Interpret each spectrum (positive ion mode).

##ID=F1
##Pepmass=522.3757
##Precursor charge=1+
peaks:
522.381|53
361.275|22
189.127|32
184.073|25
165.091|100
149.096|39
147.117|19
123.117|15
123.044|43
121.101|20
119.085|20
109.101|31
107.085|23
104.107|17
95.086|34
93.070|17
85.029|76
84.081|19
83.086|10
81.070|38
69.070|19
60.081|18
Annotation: Ion C30H52NO6+, likely [M+H]+ of C30H51NO6; structure open. This scan alone may not settle the call. Elutes at 296 s.
Possible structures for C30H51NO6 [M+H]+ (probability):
  C[N+](C)(C)CC(CC(=O)[O-])OC(=O)CCCCCCCCCCCCCCCCc1cc(O)cc(O)c1 (in silico): 0.10
  CC(CCCCCCCCCCCCCCc1cc(O)cc(O)c1)C(=O)OC(CC(=O)[O-])C[N+](C)(C)C (in silico): 0.03
  something else: 0.87
Peaks:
  522.381: precursor
  361.275: C23H37O3+ loss of C7H15NO3
  189.127: C13H17O+
  184.073: C9H12O4+•
  165.091: C10H13O2+
  149.096: C10H13O+
  147.117: C11H15+
  123.117: C9H15+
  123.044: C7H7O2+
  121.101: C9H13+
  119.085: C9H11+
  109.101: C8H13+
  107.085: C8H11+
  104.107: C5H14NO+
  95.086: C7H11+
  93.070: C7H9+
  85.029: C4H5O2+
  84.081: C5H10N+
  83.086: C6H11+
  81.070: C6H9+
  69.070: C5H9+
  60.081: C3H10N+

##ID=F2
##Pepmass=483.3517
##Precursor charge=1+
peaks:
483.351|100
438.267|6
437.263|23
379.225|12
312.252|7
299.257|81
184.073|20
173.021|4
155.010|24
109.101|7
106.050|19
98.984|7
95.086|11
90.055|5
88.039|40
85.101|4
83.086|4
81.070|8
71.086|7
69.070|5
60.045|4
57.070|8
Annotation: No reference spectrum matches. Formula: undetermined. Fragments with one fitting formula: 109.101 C8H13+, 106.050 C3H8NO3+, 95.086 C7H11+, 90.055 C3H8NO2+, 88.039 C3H6NO2+, 85.101 C6H13+, 83.086 C6H11+, 81.070 C6H9+, 71.086 C5H11+, 69.070 C5H9+, 60.045 C2H6NO+, 57.070 C4H9+. Elutes at 297 s.

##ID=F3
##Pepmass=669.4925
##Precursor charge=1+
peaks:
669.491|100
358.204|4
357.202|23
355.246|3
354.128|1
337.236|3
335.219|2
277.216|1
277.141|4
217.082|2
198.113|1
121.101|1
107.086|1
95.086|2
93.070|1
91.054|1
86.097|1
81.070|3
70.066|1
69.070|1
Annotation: Ion C36H70NaO9+, likely [M+Na]+ of C36H70O9; structure open. Another ion of the same compound would help confirm this. Elutes at 296 s.
Peaks:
  669.491: precursor
  335.219: C18H32NaO4+
  121.101: C9H13+
  95.086: C7H11+
  81.070: C6H9+

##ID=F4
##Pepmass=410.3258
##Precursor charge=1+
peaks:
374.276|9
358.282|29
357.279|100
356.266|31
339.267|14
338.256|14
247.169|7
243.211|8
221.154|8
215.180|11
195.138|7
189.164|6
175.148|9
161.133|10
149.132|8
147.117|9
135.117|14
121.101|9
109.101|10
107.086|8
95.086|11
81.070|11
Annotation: Likely Deoxycholic acid, CC(CCC(=O)O)C1CCC2C3CCC4CC(O)CCC4(C)C3CC(O)C12C or a close isomer (C24H40O4, [M+NH4]+). Class: Steroids and steroid derivatives. Elutes at 297 s.
Possible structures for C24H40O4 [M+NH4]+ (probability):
  Deoxycholic acid, CC(CCC(=O)O)C1CCC2C3CCC4CC(O)CCC4(C)C3CC(O)C12C: 0.40
  Hyodeoxycholic acid, CC(CCC(=O)O)C1CCC2C3CC(O)C4CC(O)CCC4(C)C3CCC12C: 0.08
  ChenoDeoxyCholic acid, CC(CCC(=O)O)C1CCC2C3C(O)CC4CC(O)CCC4(C)C3CCC12C: 0.08
  CC(CCC(=O)O)C1CCC2C3CCC4CC(O)CCC4(C)C3C(O)CC12C: 0.04
  11beta,12beta-Dihydroxy-5beta-cholan-24-oic Acid, CC(CCC(=O)O)C1CCC2C3CCC4CCCCC4(C)C3C(O)C(O)C12C: 0.04
  something else: 0.36
Peaks:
  357.279: C24H37O2+ loss of 2 H2O + NH3
  339.267: C24H35O+ loss of H9NO3
  221.154: C14H21O2+ loss of C10H23NO2
  215.180: C16H23+ loss of C8H21NO4
  195.138: C12H19O2+
  189.164: C14H21+
  175.148: C13H19+
  161.133: C12H17+
  149.132: C11H17+
  147.117: C11H15+
  135.117: C10H15+
  121.101: C9H13+
  109.101: C8H13+
  107.086: C8H11+
  95.086: C7H11+
  81.070: C6H9+

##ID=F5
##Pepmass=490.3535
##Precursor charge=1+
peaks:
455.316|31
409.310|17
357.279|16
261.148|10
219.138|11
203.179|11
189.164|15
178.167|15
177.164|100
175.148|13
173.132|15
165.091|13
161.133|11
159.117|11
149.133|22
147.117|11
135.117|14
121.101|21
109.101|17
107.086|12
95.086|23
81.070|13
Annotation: Ion C29H48NO5+, likely [M+NH4]+ of C29H44O5; structure open. Elutes at 297 s.
Peaks:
  455.316: C29H43O4+ loss of H2O + NH3
  409.310: C28H41O2+ loss of CH7NO3
  357.279: C24H37O2+ loss of C5H11NO3
  261.148: C16H21O3+
  219.138: C14H19O2+
  203.179: C15H23+
  189.164: C14H21+
  177.164: C13H21+
  175.148: C13H19+
  173.132: C13H17+
  165.091: C10H13O2+
  161.133: C12H17+
  159.117: C12H15+
  149.133: C11H17+
  147.117: C11H15+
  135.117: C10H15+
  121.101: C9H13+
  109.101: C8H13+
  107.086: C8H11+
  95.086: C7H11+
  81.070: C6H9+

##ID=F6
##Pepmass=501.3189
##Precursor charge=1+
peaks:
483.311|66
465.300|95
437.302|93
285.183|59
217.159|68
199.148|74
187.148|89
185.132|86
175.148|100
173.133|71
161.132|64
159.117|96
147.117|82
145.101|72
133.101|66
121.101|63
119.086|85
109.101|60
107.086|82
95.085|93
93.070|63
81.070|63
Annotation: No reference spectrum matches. Formula: undetermined. Mass differences fit H2O to 483.311, 2 H2O to 465.300, CH2O2 + H2O to 437.302. Fragments with one fitting formula: 173.133 C13H17+, 161.132 C12H17+, 159.117 C12H15+, 147.117 C11H15+, 145.101 C11H13+, 133.101 C10H13+, 121.101 C9H13+, 119.086 C9H11+, 109.101 C8H13+, 107.086 C8H11+, 95.085 C7H11+, 93.070 C7H9+, 81.070 C6H9+. Elutes at 294 s.

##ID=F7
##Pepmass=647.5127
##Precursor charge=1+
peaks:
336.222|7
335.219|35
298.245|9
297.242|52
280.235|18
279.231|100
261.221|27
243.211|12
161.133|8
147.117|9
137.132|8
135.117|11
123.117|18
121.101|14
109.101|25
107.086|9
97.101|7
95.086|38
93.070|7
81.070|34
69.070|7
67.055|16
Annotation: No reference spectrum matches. Ranked ion formulas (unconfirmed): C35H72N2O6P+ (score 0.37, explains 92%). Fragments with one fitting formula: 161.133 C12H17+, 147.117 C11H15+, 137.132 C10H17+, 135.117 C10H15+, 123.117 C9H15+, 121.101 C9H13+, 109.101 C8H13+, 107.086 C8H11+, 97.101 C7H13+, 95.086 C7H11+, 93.070 C7H9+, 81.070 C6H9+, 69.070 C5H9+, 67.055 C5H7+. Elutes at 296 s.

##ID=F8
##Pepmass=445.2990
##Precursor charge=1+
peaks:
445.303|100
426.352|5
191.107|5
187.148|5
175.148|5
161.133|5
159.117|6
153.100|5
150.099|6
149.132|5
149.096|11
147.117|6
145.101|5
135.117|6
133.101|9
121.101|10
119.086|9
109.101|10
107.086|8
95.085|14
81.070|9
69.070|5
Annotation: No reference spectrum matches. Formula: undetermined. Fragments with one fitting formula: 161.133 C12H17+, 159.117 C12H15+, 149.132 C11H17+, 147.117 C11H15+, 145.101 C11H13+, 135.117 C10H15+, 133.101 C10H13+, 121.101 C9H13+, 119.086 C9H11+, 109.101 C8H13+, 107.086 C8H11+, 95.085 C7H11+, 81.070 C6H9+, 69.070 C5H9+. Elutes at 294 s.

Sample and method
Organism: Mus musculus
Acquired on: Q Exactive
Preparation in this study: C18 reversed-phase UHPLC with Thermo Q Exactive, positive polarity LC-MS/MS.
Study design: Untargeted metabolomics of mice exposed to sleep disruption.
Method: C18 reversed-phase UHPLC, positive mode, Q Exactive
Treatment: sleep disruption (group not specified)
Strain: C57BL/6N
Title: ONR MouseStudy
